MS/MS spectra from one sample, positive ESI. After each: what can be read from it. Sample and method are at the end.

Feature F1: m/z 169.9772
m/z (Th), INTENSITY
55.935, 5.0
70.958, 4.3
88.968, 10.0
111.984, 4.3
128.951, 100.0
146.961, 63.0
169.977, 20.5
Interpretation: Likely inorganic or metal-containing ion. Confidence 0.80. Elutes at 294 s.

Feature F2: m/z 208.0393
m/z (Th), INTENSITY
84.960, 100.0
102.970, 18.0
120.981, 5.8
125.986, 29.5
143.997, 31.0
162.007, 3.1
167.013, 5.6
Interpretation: Reads as calcium adduct ion (CaC7H10N3O2+). Confidence 0.80. Elutes at 292 s.

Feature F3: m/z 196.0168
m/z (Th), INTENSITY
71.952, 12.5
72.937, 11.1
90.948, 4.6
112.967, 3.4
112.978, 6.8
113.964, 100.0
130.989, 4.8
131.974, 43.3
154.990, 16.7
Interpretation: Likely inorganic or metal-containing ion. Confidence 0.80. Elutes at 298 s.

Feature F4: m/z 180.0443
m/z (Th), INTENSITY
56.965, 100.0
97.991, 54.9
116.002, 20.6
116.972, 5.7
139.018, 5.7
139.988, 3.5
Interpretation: Reads as calcium adduct ion (CaC6H10N3O+). Confidence 0.94. Elutes at 295 s.

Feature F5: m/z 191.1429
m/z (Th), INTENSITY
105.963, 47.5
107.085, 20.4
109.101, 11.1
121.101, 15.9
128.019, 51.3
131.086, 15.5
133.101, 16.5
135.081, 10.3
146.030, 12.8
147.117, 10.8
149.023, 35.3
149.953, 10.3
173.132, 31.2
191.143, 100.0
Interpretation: C13H19O+; most likely C13H18O as [M+H]+. No structure assigned. Elutes at 291 s.

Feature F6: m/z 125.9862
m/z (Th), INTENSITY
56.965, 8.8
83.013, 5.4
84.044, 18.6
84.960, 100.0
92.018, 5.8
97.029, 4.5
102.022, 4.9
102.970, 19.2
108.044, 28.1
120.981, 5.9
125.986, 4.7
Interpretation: Reads as calcium adduct ion (CaC3H4NO2+). Confidence 0.65. Elutes at 300 s.

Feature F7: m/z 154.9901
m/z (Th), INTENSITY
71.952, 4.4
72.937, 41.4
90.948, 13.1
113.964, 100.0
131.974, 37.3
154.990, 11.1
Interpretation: Likely inorganic or metal-containing ion. Confidence 0.80. Elutes at 296 s.

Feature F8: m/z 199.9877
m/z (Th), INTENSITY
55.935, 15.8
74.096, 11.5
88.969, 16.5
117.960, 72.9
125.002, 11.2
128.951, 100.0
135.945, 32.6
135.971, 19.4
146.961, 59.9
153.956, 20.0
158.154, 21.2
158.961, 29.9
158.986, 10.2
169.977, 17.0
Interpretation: Likely inorganic or metal-containing ion. Confidence 0.80. Elutes at 303 s.

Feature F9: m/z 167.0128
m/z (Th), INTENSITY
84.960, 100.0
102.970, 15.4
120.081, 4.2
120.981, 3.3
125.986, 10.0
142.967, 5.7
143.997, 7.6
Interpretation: Likely inorganic or metal-containing ion. Confidence 0.80. Elutes at 298 s.

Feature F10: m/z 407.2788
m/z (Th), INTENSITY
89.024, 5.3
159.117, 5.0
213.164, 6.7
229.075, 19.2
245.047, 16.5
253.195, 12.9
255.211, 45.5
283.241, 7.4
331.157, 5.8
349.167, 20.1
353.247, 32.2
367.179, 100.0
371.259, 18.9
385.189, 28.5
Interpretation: Ion formula probably C24H39O5+. Some main peaks are unassigned, so the spectrum may be mixed. Elutes at 298 s.

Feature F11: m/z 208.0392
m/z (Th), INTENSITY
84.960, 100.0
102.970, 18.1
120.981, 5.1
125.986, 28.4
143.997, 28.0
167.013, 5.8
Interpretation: Reads as calcium adduct ion (CaC7H10N3O2+). Confidence 0.80. Elutes at 300 s.

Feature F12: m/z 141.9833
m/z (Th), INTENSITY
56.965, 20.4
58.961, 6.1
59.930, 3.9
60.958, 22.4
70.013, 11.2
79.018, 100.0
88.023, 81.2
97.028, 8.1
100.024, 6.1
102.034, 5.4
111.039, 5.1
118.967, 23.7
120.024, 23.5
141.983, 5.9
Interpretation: Fragments with one fitting formula: 79.018 C5H3O+. Formula: undetermined. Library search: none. Elutes at 303 s.

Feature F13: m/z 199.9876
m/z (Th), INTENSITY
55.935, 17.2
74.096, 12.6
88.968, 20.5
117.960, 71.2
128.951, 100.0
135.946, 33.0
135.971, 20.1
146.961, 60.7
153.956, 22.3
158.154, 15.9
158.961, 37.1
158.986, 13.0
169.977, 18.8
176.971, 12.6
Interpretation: Likely inorganic or metal-containing ion. Confidence 0.80. Elutes at 297 s.

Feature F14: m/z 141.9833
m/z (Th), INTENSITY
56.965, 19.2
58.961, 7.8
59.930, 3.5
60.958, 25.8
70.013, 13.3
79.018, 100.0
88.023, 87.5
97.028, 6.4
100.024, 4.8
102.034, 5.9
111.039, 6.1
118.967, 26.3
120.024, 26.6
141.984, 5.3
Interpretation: Fragments with one fitting formula: 79.018 C5H3O+. Formula: undetermined. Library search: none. Elutes at 297 s.

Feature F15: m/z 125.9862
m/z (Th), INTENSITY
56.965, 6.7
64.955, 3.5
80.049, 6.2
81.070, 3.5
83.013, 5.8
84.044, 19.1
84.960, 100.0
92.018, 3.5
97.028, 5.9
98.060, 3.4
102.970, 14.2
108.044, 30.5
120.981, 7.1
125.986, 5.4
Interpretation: Reads as calcium adduct ion (CaC3H4NO2+). Confidence 0.65. Elutes at 292 s.

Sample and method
Species named by the depositors: Mammalia
Acquired on: Q Exactive
Preparation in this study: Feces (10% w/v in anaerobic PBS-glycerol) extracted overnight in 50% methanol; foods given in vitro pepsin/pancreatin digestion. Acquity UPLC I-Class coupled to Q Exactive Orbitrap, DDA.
Method: LC-MS/MS, Q Exactive, DDA
Extract: 50% methanol
Material: in vitro digested food
Dataset: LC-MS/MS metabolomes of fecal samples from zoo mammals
